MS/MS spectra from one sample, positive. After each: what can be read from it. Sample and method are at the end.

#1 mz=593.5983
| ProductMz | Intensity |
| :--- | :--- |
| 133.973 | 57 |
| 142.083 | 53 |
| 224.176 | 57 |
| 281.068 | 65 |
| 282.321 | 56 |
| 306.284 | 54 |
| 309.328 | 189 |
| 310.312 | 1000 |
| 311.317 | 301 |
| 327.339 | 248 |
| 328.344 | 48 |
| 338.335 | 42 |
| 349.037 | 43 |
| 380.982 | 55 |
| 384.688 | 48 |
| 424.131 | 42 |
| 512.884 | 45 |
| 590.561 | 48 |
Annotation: Likely CCCCCCCCCCCCCCCCCC(=O)NCCNC(=O)CCCCCCCCCCCCCCCCC or a close isomer (C38H76N2O2, [M+H]+). Class: Fatty Acyls. (p = 0.72). RT = 9.5 min.
Possible structures for C38H76N2O2 [M+H]+ (probability): CCCCCCCCCCCCCCCCCC(=O)NCCNC(=O)CCCCCCCCCCCCCCCCC: 72% | none of these: 28%
Assigned peaks: m/z 309.328 C20H41N2+ | m/z 310.312 C20H40NO+ | m/z 327.339 C20H43N2O+

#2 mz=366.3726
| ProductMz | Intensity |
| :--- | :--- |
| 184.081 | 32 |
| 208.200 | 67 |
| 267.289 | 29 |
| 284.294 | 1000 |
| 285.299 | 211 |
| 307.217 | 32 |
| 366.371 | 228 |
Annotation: C24H48NO+; most likely C24H47NO as [M+H]+. No structure assigned. A better scan would help confirm this. (p = 0.84). RT = 8.8 min.
Possible structures for C24H47NO [M+H]+ (probability): N-cyclohexyloctadecanamide, CCCCCCCCCCCCCCCCCC(=O)NC1CCCCC1: 23% | none of these: 77%
Assigned peaks: m/z 284.294 C18H38NO+ (C6H10 lost) | m/z 366.371 precursor

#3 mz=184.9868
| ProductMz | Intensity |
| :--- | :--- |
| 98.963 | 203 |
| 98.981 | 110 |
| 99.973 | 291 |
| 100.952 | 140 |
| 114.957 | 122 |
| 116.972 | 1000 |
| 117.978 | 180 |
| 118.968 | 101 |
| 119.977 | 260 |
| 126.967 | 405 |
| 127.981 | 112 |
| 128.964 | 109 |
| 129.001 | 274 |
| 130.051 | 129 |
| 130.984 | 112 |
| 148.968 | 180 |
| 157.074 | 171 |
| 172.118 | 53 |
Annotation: Likely inorganic or metal-containing ion. A better scan would help confirm this. (p = 0.59). RT = 10.0 min

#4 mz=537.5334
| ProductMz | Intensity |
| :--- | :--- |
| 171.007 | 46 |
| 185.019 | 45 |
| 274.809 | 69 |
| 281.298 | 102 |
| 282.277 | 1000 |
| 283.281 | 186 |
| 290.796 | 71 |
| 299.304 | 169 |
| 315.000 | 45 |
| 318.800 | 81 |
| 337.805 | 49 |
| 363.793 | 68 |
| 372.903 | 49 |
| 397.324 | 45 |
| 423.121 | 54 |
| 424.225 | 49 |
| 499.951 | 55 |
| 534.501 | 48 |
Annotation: C34H69N2O2+; most likely C34H68N2O2 as [M+H]+. No structure assigned. (p = 0.73). RT = 10.4 min.
Possible structures for C34H68N2O2 [M+H]+ (probability): N-[2-(hexadecanoylamino)ethyl]hexadecanamide, CCCCCCCCCCCCCCCC(=O)NCCNC(=O)CCCCCCCCCCCCCCC: 38% | 2-hexyl-N-[2-(2-hexyldecanoylamino)ethyl]decanamide, CCCCCCCCC(CCCCCC)C(=O)NCCNC(=O)C(CCCCCC)CCCCCCCC: 4% | none of these: 58%
Assigned peaks: m/z 282.277 C18H36NO+ | m/z 299.304 C18H39N2O+

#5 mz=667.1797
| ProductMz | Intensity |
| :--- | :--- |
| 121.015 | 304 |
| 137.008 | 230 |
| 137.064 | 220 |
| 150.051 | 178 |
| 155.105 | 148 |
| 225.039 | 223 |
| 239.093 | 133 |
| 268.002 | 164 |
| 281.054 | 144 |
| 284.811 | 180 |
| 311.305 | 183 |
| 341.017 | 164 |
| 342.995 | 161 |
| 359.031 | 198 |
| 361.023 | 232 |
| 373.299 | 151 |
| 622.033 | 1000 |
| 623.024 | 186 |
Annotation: Likely siloxane background ion. A better scan would help confirm this. (p = 0.93). RT = 8.7 min

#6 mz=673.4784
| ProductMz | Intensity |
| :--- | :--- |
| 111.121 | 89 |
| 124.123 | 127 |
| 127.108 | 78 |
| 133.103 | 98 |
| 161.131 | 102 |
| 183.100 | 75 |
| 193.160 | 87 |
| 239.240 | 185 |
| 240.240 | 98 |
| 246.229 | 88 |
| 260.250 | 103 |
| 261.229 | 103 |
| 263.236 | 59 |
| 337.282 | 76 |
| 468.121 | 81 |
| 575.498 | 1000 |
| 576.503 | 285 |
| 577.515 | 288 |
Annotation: C37H70O8P+; most likely C37H69O8P as [M+H]+. No structure assigned. Class: Glycerophospholipids. (p = 0.99). RT = 9.0 min.
Assigned peaks: m/z 161.131 C12H17+ | m/z 263.236 C18H31O+ | m/z 575.498 C37H67O4+ (H3PO4 lost) | m/z 577.515 C37H69O4+ (HO4P lost)

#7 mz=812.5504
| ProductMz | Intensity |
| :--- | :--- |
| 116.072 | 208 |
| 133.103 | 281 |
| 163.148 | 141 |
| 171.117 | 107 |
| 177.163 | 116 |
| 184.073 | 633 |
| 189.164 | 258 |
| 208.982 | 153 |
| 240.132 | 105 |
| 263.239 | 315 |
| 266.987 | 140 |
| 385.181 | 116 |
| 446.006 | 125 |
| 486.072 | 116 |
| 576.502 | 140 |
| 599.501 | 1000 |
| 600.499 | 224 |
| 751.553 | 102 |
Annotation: Low-mass fragments fit 171.117 C13H15+, 163.148 C12H19+. RT = 9.2 min

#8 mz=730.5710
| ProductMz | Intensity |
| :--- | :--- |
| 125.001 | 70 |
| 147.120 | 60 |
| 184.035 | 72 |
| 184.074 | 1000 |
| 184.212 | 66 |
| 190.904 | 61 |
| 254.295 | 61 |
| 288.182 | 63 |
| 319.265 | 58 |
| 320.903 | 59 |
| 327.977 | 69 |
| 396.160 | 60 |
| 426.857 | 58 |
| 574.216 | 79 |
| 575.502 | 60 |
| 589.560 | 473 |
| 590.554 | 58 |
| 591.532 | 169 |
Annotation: Tentative composition C41H81NO7P+. Class: Glycerophospholipids. (p = 0.74). RT = 8.9 min.
Assigned peaks: m/z 319.265 C21H35O2+ | m/z 575.502 C37H67O4+ | m/z 591.532 C38H71O4+

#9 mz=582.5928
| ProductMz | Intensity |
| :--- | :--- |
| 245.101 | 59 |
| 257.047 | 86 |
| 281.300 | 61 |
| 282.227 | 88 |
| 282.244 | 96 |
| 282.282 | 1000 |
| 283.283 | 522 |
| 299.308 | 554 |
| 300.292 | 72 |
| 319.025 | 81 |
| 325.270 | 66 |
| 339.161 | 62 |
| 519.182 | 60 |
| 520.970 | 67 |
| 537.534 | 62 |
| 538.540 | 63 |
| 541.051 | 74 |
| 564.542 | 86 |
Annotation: Tentative composition C36H76N3O2+. A better scan would help confirm this. RT = 10.5 min

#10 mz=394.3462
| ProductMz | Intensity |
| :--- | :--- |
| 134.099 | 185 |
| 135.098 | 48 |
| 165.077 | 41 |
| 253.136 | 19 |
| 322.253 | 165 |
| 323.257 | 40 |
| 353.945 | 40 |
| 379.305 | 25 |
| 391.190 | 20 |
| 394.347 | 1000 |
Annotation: The ion is C28H44N+. A better scan would help confirm this. RT = 9.1 min

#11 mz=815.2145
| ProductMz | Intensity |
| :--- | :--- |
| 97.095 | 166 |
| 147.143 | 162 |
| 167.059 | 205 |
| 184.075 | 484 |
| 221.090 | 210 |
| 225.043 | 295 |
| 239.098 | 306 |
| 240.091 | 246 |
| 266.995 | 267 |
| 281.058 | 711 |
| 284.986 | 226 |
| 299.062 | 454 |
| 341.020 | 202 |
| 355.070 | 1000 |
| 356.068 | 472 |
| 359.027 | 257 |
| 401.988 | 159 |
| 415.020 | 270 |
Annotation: Likely siloxane background ion. A better scan would help confirm this. (p = 0.93). RT = 9.5 min

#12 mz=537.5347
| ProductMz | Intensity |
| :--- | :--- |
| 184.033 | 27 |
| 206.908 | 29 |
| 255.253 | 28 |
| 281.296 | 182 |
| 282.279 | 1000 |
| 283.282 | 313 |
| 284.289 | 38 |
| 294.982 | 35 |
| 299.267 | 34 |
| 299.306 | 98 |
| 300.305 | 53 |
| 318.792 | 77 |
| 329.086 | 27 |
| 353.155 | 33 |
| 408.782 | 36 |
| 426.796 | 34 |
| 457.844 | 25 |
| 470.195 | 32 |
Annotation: Tentatively N-[2-(hexadecanoylamino)ethyl]hexadecanamide, CCCCCCCCCCCCCCCC(=O)NCCNC(=O)CCCCCCCCCCCCCCC or a related isomer (C34H68N2O2, [M+H]+). Class: Fatty Acyls. A better scan would help confirm this. (p = 0.59). RT = 10.4 min.
Possible structures for C34H68N2O2 [M+H]+ (probability): N-[2-(hexadecanoylamino)ethyl]hexadecanamide, CCCCCCCCCCCCCCCC(=O)NCCNC(=O)CCCCCCCCCCCCCCC: 59% | none of these: 41%
Assigned peaks: m/z 281.296 C18H37N2+ | m/z 282.279 C18H36NO+ | m/z 299.306 C18H39N2O+

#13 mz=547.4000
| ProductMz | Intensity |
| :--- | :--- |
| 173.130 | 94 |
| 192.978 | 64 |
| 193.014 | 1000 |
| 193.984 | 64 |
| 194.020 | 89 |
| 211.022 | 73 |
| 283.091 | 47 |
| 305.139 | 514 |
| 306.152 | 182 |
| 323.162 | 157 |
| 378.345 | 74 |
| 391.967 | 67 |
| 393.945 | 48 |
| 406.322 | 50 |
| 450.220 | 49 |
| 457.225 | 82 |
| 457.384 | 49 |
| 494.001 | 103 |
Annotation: C33H55O6+; most likely C33H54O6 as [M+H]+. No structure assigned. Class: Benzene and substituted derivatives. (p = 0.89). RT = 9.9 min.
Possible structures for C33H54O6 [M+H]+ (probability): trioctyl benzene-1,2,4-tricarboxylate, CCCCCCCCOC(=O)c1ccc(C(=O)OCCCCCCCC)c(C(=O)OCCCCCCCC)c1: 39% | Tris(2-ethylhexyl)trimellitate, CCCCC(CC)COC(=O)c1ccc(C(=O)OCC(CC)CCCC)c(C(=O)OCC(CC)CCCC)c1: 24% | none of these: 37%
Assigned peaks: m/z 193.014 C9H5O5+ | m/z 211.022 C9H7O6+ | m/z 305.139 C17H21O5+

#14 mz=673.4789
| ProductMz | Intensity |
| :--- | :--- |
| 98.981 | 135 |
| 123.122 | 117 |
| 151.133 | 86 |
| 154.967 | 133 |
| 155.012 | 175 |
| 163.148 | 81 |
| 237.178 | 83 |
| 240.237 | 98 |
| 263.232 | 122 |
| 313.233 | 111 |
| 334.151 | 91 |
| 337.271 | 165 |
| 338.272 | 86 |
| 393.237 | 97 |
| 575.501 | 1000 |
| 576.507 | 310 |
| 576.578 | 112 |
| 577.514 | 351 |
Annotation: C37H70O8P+; most likely C37H69O8P as [M+H]+. No structure assigned. Class: Glycerophospholipids. (p = 0.98). RT = 9.0 min.
Assigned peaks: m/z 163.148 C12H19+ | m/z 337.271 C21H37O3+ | m/z 393.237 C19H38O6P+ | m/z 575.501 C37H67O4+ (H3PO4 lost) | m/z 577.514 C37H69O4+ (HO4P lost)

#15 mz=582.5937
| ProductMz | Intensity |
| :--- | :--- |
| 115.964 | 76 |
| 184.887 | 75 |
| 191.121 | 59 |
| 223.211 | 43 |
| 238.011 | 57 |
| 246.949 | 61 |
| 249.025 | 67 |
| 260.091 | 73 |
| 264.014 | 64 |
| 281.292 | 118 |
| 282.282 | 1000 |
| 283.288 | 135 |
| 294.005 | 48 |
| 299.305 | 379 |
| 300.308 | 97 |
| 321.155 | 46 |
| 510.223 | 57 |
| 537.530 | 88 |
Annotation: Tentative composition C36H76N3O2+. A better scan would help confirm this. RT = 10.5 min

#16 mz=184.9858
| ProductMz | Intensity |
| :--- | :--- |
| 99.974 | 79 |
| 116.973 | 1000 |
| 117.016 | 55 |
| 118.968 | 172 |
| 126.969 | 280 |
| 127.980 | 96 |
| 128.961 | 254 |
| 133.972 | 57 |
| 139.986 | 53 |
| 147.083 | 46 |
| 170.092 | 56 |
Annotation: Likely inorganic or metal-containing ion. (p = 0.80). RT = 10.6 min

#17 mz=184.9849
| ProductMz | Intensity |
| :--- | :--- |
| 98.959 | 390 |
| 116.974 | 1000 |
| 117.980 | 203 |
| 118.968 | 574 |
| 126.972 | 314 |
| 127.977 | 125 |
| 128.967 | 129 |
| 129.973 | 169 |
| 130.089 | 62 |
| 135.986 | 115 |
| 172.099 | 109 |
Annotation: Likely inorganic or metal-containing ion. (p = 0.80). RT = 10.7 min

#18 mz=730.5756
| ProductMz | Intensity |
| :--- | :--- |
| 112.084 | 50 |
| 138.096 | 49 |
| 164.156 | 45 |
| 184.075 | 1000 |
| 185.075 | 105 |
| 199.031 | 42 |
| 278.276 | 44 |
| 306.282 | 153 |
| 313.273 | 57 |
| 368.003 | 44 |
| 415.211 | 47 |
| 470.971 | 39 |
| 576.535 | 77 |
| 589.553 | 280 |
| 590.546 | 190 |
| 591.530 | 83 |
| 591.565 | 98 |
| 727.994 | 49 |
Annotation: Tentative composition C41H81NO7P+. Class: Glycerophospholipids. (p = 0.74). RT = 8.8 min.
Assigned peaks: m/z 184.075 C12H10NO+ | m/z 313.273 C19H37O3+ | m/z 576.535 C37H70NO3+ | m/z 589.553 C39H73O3+ | m/z 591.530 C38H71O4+

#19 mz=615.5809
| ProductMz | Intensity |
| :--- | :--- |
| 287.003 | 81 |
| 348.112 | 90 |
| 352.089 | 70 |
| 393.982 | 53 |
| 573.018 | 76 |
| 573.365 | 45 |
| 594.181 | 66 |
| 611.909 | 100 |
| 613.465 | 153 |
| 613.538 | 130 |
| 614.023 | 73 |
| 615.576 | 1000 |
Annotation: Tentative composition C38H76N2NaO2+. This ion alone may not settle the call. RT = 9.6 min

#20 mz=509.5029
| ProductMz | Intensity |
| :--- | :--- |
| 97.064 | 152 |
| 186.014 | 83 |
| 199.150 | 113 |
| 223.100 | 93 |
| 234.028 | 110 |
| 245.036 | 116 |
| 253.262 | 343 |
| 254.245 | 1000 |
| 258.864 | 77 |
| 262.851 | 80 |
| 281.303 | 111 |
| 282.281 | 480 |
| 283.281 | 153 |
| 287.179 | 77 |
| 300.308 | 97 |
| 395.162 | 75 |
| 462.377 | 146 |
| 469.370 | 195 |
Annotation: C32H65N2O2+; most likely C32H64N2O2 as [M+H]+. No structure assigned. Class: Fatty Acyls. A better scan would help confirm this. (p = 0.89). RT = 9.7 min.
Possible structures for C32H64N2O2 [M+H]+ (probability): N-[2-(tetradecanoylamino)ethyl]hexadecanamide, CCCCCCCCCCCCCCCC(=O)NCCNC(=O)CCCCCCCCCCCCC: 45% | none of these: 55%
Assigned peaks: m/z 97.064 C6H9O+ | m/z 253.262 C16H33N2+ | m/z 254.245 C16H32NO+ | m/z 282.281 C18H36NO+

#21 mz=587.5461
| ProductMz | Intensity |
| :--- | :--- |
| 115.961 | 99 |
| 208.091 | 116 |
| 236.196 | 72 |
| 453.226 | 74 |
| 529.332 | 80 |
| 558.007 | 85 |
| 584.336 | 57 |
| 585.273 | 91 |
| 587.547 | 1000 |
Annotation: The ion is C36H72N2NaO2+. This ion alone may not settle the call. RT = 11.4 min

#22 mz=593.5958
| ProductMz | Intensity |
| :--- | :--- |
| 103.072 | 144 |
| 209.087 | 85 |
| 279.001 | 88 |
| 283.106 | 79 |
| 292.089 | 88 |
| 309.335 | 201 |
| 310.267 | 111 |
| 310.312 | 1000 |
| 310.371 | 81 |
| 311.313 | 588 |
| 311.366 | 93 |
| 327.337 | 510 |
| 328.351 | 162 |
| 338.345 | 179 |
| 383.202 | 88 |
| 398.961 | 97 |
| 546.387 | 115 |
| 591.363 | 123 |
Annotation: Tentatively CCCCCCCCCCCCCCCCCC(=O)NCCNC(=O)CCCCCCCCCCCCCCCCC or a related isomer (C38H76N2O2, [M+H]+). RT = 9.5 min

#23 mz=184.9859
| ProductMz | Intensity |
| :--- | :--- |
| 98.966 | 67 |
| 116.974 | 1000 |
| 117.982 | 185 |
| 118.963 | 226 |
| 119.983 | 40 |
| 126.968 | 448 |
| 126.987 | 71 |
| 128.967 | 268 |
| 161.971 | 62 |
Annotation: Likely inorganic or metal-containing ion. (p = 0.80). RT = 10.5 min

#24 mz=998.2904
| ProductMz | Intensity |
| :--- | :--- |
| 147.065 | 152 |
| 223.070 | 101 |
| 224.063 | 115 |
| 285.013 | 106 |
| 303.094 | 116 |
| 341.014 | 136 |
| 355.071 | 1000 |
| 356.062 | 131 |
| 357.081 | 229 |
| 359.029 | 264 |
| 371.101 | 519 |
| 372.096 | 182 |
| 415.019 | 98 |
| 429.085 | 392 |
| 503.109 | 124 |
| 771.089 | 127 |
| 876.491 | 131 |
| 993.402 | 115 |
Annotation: Likely siloxane background ion. A better scan would help confirm this. (p = 0.93). RT = 10.5 min

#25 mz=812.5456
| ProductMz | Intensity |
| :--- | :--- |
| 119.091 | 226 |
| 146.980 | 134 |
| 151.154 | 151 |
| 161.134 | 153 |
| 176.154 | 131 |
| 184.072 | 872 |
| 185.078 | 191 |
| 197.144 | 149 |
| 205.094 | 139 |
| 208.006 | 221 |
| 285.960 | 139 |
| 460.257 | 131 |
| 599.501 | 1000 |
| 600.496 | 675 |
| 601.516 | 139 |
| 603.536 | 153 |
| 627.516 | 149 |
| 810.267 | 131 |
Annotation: Tentatively the lipid PS 38:4 (C44H78NO10P, [M+H]+). A better scan would help confirm this. (p = 0.69). RT = 9.2 min.
Assigned peaks: m/z 184.072 C5H15NO4P+ | m/z 599.501 C39H67O4+ | m/z 600.496 C38H66NO4+ | m/z 601.516 C39H69O4+ | m/z 603.536 C39H71O4+ | m/z 627.516 C37H71O7+

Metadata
MS platform: maXis
Study design: Fungus gardens of the ant Trachymyrmex septentrionalis were extracted and profiled by LC-MS/MS for metabolomics. Samples are numbered fungus garden extracts with no explicit treatment groups, alongside methanol blanks and standard mixes.
Method: C18 UHPLC, maXis Q-TOF ESI
Run type: standard
Dataset: 20180213 NSF FGA metadata MassIVE
MassIVE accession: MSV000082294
